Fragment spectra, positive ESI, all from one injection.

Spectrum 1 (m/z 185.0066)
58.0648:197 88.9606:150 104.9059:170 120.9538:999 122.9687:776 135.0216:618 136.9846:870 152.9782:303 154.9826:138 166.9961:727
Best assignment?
Reads as inorganic or metal-containing ion. Confidence 0.80. tR 538 s.

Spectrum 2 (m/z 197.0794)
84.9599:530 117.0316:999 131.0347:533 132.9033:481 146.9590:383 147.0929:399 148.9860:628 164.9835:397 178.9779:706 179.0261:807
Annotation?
Tentative composition C8H14NaO4+. Much of the strong signal is not assigned to this ion. tR 542 s.

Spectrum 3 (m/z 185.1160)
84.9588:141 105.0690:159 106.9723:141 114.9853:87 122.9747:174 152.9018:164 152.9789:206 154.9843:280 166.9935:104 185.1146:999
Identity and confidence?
Ion formula C8H18NaO3+; adduct and structure open. This ion alone may not settle the call. Much of the strong signal is not assigned to this ion. tR 548 s.

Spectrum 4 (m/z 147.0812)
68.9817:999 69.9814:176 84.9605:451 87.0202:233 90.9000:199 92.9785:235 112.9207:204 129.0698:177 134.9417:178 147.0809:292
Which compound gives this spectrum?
Tentative composition C10H11O+. Much of the strong signal is not assigned to this ion. tR 549 s.

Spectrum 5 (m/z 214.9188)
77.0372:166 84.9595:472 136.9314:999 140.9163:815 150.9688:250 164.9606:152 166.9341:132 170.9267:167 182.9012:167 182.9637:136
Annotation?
Reads as inorganic or metal-containing ion. Confidence 0.65. tR 551 s.

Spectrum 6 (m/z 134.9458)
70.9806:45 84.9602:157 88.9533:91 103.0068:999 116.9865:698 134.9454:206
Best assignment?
Reads as inorganic or metal-containing ion. Confidence 0.80. tR 552 s.

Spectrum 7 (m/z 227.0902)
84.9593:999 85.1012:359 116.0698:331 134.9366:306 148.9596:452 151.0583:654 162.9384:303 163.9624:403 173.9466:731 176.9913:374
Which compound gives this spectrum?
No confident match or formula. tR 555 s.

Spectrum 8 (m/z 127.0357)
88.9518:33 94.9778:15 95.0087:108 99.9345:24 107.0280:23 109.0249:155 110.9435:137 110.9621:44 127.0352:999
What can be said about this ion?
Neutral losses: H2O to 109.0249, HF to 107.0280, CH4O to 95.0087. tR 560 s.

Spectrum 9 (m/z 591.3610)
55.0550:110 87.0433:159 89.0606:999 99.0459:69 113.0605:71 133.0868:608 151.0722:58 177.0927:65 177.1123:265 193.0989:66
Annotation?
[M+H]+ of C26H54O14, probably HO-PEG13-OH, OCCOCCOCCOCCOCCOCCOCCOCCOCCOCCOCCOCCOCCO. Confidence 0.83. tR 563 s.
Peak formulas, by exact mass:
55.0550 = C4H7+
89.0606 = C4H9O2+
113.0605 = C6H9O2+
133.0868 = C6H13O3+
177.1123 = C8H17O4+
Possible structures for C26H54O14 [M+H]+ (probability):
HO-PEG13-OH, OCCOCCOCCOCCOCCOCCOCCOCCOCCOCCOCCOCCOCCO 0.83
something else 0.17

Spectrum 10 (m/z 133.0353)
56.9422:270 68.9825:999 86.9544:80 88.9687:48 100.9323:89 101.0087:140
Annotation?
Likely magnesium adduct ion: MgC3H9O4+. Confidence 0.74. tR 564 s.

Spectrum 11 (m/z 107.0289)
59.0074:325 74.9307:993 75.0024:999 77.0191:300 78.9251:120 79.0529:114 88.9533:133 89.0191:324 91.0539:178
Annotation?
Neutral losses: H2O to 89.0191, CH2O to 77.0191, CH4O to 75.0024. tR 566 s.

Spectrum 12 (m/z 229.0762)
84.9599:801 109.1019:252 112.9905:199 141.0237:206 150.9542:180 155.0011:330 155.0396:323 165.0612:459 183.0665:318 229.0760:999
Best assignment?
Likely calcium adduct ion: CaC9H17O4+. Confidence 0.60. tR 567 s.

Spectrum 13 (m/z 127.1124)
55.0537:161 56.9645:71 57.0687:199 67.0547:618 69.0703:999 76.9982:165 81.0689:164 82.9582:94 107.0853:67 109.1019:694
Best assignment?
Likely formula C8H14O ([M+H]+, ion C8H15O+). Confidence 0.79. tR 568 s.
Peak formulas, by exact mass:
55.0537 = C4H7+ loss of C4H8O
67.0547 = C5H7+ loss of C3H8O
69.0703 = C5H9+ loss of C3H6O
109.1019 = C8H13+ loss of H2O
Possible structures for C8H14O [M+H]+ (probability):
sulcatone, CC(=O)CCC=C(C)C 0.22
5-Octen-2-one, CCC=CCCC(C)=O 0.07
3,3-dimethylcyclohexan-1-one, CC1(C)CCCC(=O)C1 0.04
5-Methyl-5-hepten-2-one, CC=C(C)CCC(C)=O 0.03
something else 0.64

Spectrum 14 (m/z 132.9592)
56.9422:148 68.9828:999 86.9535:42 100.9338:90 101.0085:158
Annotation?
Reads as inorganic or metal-containing ion. Confidence 0.80. tR 569 s.

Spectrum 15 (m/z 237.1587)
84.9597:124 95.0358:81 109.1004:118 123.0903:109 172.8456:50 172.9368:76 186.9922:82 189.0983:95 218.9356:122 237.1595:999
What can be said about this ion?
Ion formula C11H22N2NaO2+; adduct and structure open. This ion alone may not settle the call. tR 571 s.

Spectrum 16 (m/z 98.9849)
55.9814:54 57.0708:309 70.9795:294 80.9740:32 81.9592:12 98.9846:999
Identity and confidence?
Reads as inorganic or metal-containing ion. This scan alone may not settle the call. Confidence 0.78. tR 571 s.

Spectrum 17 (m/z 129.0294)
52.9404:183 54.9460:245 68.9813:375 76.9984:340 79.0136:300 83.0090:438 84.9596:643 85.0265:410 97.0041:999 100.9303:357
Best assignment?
Reads as inorganic or metal-containing ion. This scan alone may not settle the call. Confidence 0.74. tR 573 s.

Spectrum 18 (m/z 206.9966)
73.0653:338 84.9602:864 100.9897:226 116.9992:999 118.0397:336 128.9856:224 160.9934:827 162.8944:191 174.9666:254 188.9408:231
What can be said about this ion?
No confident match or formula. tR 577 s.

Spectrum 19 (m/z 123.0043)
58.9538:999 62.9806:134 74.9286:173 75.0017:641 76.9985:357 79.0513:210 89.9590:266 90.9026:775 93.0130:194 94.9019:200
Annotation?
Reads as inorganic or metal-containing ion. This scan alone may not settle the call. Confidence 0.77. tR 580 s.

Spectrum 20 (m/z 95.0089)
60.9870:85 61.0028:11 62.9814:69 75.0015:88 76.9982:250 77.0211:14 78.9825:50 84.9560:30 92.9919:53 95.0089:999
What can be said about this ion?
Neutral losses: H2O to 76.9982, HF to 75.0015, CH4O to 62.9814. tR 582 s.

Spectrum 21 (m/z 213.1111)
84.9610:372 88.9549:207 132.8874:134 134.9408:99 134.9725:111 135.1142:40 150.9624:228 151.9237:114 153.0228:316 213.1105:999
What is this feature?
Tentative composition C9H18NaO4+. This spectrum alone may not be enough to confirm it. Much of the strong signal is not assigned to this ion. tR 582 s.

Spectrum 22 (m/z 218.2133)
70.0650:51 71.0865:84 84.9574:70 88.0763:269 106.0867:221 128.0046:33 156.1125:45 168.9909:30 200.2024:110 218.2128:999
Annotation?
Tentatively 2-[2-hydroxyethyl(octyl)amino]ethanol, CCCCCCCCN(CCO)CCO (C12H27NO2, [M+H]+). This scan alone may not settle the call. Confidence 0.54. tR 587 s.
Peak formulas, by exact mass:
70.0650 = C4H8N+
71.0865 = C5H11+
88.0763 = C4H10NO+
106.0867 = C4H12NO2+
200.2024 = C12H26NO+ loss of H2O
218.2128 = C12H28NO2+ precursor
Possible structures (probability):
2-[2-hydroxyethyl(octyl)amino]ethanol, CCCCCCCCN(CCO)CCO as [M+H]+ 0.54
Dodecanoic acid, CCCCCCCCCCCC(=O)O as [M+NH4]+ 0.06
something else 0.40

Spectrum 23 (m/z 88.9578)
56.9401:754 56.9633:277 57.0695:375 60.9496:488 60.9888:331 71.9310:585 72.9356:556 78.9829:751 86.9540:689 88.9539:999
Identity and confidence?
Reads as inorganic or metal-containing ion. Confidence 0.65. tR 587 s.

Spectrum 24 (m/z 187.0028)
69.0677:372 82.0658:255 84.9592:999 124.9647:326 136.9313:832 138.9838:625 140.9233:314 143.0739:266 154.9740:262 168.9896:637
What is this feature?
Reads as inorganic or metal-containing ion. Confidence 0.65. tR 591 s.

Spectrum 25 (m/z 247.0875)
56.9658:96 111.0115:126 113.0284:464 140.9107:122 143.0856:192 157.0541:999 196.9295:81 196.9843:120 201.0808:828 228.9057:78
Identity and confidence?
Likely calcium adduct ion: CaC9H19O5+. Confidence 0.79. tR 593 s.

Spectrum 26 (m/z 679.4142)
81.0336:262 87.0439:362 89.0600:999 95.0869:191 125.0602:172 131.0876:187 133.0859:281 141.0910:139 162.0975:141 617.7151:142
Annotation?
[M+H]+ of C30H62O16, probably HO-PEG15-OH, OCCOCCOCCOCCOCCOCCOCCOCCOCCOCCOCCOCCOCCOCCOCCO. Confidence 0.82. tR 594 s.
Peak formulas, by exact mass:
81.0336 = C5H5O+
87.0439 = C4H7O2+
89.0600 = C4H9O2+
125.0602 = C7H9O2+
133.0859 = C6H13O3+
141.0910 = C8H13O2+
Possible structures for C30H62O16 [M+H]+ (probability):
HO-PEG15-OH, OCCOCCOCCOCCOCCOCCOCCOCCOCCOCCOCCOCCOCCOCCOCCO 0.82
something else 0.18

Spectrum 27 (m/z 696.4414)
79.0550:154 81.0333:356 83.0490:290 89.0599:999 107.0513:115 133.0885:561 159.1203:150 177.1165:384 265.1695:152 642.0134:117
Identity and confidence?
Tentative composition C30H66NO16+. Class: Organooxygen compounds. Confidence 0.75. tR 594 s.
Peak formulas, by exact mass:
79.0550 = C6H7+
81.0333 = C5H5O+
83.0490 = C5H7O+
89.0599 = C4H9O2+
265.1695 = C15H23NO3+•

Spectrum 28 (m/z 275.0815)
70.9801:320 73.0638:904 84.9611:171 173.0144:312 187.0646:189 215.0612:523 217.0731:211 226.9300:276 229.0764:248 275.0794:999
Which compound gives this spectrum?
Neutral losses: CH2O2 to 229.0764. tR 596 s.

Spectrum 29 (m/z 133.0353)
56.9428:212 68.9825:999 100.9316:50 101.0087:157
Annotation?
Likely magnesium adduct ion: MgC3H9O4+. Confidence 0.74. tR 596 s.

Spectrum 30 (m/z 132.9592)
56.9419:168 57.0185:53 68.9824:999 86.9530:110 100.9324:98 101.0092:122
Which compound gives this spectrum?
Reads as inorganic or metal-containing ion. Confidence 0.80. tR 601 s.

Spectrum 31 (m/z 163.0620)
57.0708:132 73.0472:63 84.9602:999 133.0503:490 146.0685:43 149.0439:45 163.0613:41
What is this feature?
Neutral losses: CH2O to 133.0503. tR 603 s.

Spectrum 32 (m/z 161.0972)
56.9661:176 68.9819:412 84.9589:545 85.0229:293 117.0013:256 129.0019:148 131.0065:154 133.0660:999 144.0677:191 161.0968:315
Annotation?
Tentative composition C11H13O+. This scan alone may not settle the call. Much of the strong signal is not assigned to this ion. tR 605 s.

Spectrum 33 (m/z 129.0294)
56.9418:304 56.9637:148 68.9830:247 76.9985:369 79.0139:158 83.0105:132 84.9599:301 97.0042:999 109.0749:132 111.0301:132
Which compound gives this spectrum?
Reads as inorganic or metal-containing ion. This scan alone may not settle the call. Confidence 0.76. tR 606 s.

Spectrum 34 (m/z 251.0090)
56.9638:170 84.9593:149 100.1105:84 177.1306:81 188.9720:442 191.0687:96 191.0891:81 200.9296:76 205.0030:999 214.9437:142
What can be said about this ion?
Neutral losses: CH2O2 to 205.0030. tR 607 s.

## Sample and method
Sample origin: Mus musculus
MS platform: 6545 Q-TOF LC/MS
Preparation in this study: BALF extracted with chloroform-methanol-water (1:3:1); LC-MS/MS on Agilent 6545 Q-TOF, Poroshell 120 SB-C18 column (2.1 x 100 mm, 2.7 um), positive electrospray.
Material: bronchoalveolar lavage fluid
Treatment: IL-4 engineered extracellular vesicles
Extract: chloroform-methanol-water (1:3:1)
Health: ARDS (acute respiratory distress syndrome)
Latitude and longitude as deposited: 40.00 N, 83.02 W
Project: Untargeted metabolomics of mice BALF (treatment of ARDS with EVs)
